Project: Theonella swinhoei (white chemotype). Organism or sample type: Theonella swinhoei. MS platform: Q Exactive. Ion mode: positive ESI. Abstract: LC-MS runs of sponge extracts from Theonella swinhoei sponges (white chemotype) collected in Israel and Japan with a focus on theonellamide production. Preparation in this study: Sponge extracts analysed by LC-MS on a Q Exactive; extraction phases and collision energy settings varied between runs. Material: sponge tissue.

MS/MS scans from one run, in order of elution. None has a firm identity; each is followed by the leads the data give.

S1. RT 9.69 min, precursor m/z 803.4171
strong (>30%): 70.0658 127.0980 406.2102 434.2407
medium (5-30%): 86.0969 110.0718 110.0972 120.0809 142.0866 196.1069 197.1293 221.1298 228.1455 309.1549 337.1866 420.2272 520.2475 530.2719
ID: By mass alone: 142.0866 C7H12NO2+, 127.0980 C5H11N4+, 120.0809 C8H10N+, 110.0972 C7H12N+, 110.0718 C5H8N3+, 86.0969 C5H12N+, 70.0658 C4H8N+. Commonly read as 70.0658 (proline immonium), though other structures fit.

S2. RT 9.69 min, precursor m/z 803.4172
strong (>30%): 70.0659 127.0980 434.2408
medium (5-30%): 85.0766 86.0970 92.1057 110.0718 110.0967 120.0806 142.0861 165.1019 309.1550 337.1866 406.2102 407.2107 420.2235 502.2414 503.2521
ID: By mass alone: 127.0980 C5H11N4+, 120.0806 C8H10N+, 110.0967 C7H12N+, 110.0718 C5H8N3+, 86.0970 C5H12N+, 85.0766 C4H9N2+, 70.0659 C4H8N+. Commonly read as 86.0970 (leucine or isoleucine immonium), 70.0659 (proline immonium), though other structures fit.

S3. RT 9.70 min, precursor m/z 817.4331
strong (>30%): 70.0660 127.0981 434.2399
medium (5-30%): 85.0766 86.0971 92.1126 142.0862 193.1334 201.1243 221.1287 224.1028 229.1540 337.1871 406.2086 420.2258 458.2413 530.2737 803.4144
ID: By mass alone: 127.0981 C5H11N4+, 86.0971 C5H12N+, 85.0766 C4H9N2+, 70.0660 C4H8N+. Commonly read as 86.0971 (leucine or isoleucine immonium), 70.0660 (proline immonium), though other structures fit.

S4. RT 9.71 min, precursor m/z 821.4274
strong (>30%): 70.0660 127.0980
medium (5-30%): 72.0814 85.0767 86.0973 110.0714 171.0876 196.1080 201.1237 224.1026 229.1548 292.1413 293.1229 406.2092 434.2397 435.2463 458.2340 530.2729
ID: By mass alone: 171.0876 C6H11N4O2+, 127.0980 C5H11N4+, 110.0714 C5H8N3+, 86.0973 C5H12N+, 85.0767 C4H9N2+, 72.0814 C4H10N+, 70.0660 C4H8N+. Commonly read as 70.0660 (proline immonium), though other structures fit.

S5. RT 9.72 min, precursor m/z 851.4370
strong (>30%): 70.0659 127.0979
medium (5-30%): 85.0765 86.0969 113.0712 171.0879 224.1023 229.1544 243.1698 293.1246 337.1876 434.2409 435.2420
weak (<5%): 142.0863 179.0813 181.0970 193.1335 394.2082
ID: By mass alone: 171.0879 C6H11N4O2+, 127.0979 C5H11N4+, 113.0712 C5H9N2O+, 86.0969 C5H12N+, 85.0765 C4H9N2+, 70.0659 C4H8N+. Commonly read as 70.0659 (proline immonium), though other structures fit.

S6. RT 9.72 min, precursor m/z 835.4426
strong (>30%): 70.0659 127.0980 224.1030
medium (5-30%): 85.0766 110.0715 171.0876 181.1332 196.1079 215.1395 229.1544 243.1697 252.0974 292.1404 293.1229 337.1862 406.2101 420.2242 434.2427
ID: By mass alone: 171.0876 C6H11N4O2+, 127.0980 C5H11N4+, 110.0715 C5H8N3+, 85.0766 C4H9N2+, 70.0659 C4H8N+. Commonly read as 70.0659 (proline immonium), though other structures fit.

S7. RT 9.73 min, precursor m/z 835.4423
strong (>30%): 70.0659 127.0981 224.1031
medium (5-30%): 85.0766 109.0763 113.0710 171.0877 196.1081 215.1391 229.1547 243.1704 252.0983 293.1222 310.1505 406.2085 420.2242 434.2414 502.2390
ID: By mass alone: 171.0877 C6H11N4O2+, 127.0981 C5H11N4+, 113.0710 C5H9N2O+, 109.0763 C6H9N2+, 85.0766 C4H9N2+, 70.0659 C4H8N+. Commonly read as 70.0659 (proline immonium), though other structures fit.

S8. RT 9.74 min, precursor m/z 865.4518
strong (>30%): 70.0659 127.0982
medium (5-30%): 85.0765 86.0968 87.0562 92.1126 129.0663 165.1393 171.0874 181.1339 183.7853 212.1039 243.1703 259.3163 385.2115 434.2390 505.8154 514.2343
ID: By mass alone: 165.1393 C10H17N2+, 129.0663 C5H9N2O2+, 127.0982 C5H11N4+, 87.0562 C3H7N2O+, 86.0968 C5H12N+, 85.0765 C4H9N2+, 70.0659 C4H8N+. Commonly read as 70.0659 (proline immonium), though other structures fit.

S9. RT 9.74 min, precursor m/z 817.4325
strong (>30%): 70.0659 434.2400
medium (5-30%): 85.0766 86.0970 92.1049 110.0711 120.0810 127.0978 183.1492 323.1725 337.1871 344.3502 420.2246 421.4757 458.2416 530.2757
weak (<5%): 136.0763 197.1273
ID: By mass alone: 127.0978 C5H11N4+, 120.0810 C8H10N+, 110.0711 C5H8N3+, 86.0970 C5H12N+, 85.0766 C4H9N2+, 70.0659 C4H8N+. Commonly read as 70.0659 (proline immonium), though other structures fit.

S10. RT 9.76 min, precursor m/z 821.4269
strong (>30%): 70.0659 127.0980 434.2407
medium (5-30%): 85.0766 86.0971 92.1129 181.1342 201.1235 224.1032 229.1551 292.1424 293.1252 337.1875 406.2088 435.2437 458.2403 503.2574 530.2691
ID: By mass alone: 127.0980 C5H11N4+, 86.0971 C5H12N+, 85.0766 C4H9N2+, 70.0659 C4H8N+. Commonly read as 70.0659 (proline immonium), though other structures fit.

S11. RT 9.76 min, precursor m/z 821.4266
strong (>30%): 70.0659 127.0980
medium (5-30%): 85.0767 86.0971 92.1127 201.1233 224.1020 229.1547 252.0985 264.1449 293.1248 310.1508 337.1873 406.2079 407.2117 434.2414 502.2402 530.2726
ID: By mass alone: 127.0980 C5H11N4+, 86.0971 C5H12N+, 85.0767 C4H9N2+, 70.0659 C4H8N+. Commonly read as 70.0659 (proline immonium), though other structures fit.

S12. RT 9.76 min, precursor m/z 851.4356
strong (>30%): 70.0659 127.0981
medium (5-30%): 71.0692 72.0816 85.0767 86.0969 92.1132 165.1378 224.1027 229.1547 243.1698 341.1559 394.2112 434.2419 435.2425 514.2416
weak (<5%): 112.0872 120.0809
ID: By mass alone: 127.0981 C5H11N4+, 86.0969 C5H12N+, 85.0767 C4H9N2+, 72.0816 C4H10N+, 70.0659 C4H8N+. Commonly read as 70.0659 (proline immonium), though other structures fit.

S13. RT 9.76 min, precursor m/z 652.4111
strong (>30%): 89.0603 [C4H9O2+]
medium (5-30%): 70.0658 86.0970 87.0445 [C4H7O2+] 120.0808 133.0860 [C6H13O3+]
weak (<5%): 65.9423 72.0815 84.0811 110.0718 129.1027 147.0440 183.1491 577.1680
ID: Ion formula probably C28H62NO15+. Likely class: Organooxygen compounds. (p = 0.90)

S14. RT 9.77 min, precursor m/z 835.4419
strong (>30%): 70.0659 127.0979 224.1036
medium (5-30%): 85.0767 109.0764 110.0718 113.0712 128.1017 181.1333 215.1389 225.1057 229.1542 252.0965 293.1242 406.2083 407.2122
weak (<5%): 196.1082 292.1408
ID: By mass alone: 127.0979 C5H11N4+, 113.0712 C5H9N2O+, 110.0718 C5H8N3+, 109.0764 C6H9N2+, 85.0767 C4H9N2+, 70.0659 C4H8N+. Commonly read as 70.0659 (proline immonium), though other structures fit.

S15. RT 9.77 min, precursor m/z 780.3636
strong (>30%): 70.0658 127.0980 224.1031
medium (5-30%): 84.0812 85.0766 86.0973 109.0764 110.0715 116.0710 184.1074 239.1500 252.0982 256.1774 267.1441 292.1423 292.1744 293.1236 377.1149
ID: By mass alone: 127.0980 C5H11N4+, 116.0710 C5H10NO2+, 110.0715 C5H8N3+, 109.0764 C6H9N2+, 86.0973 C5H12N+, 85.0766 C4H9N2+, 84.0812 C5H10N+, 70.0658 C4H8N+. Commonly read as 86.0973 (leucine or isoleucine immonium), 70.0658 (proline immonium), though other structures fit.
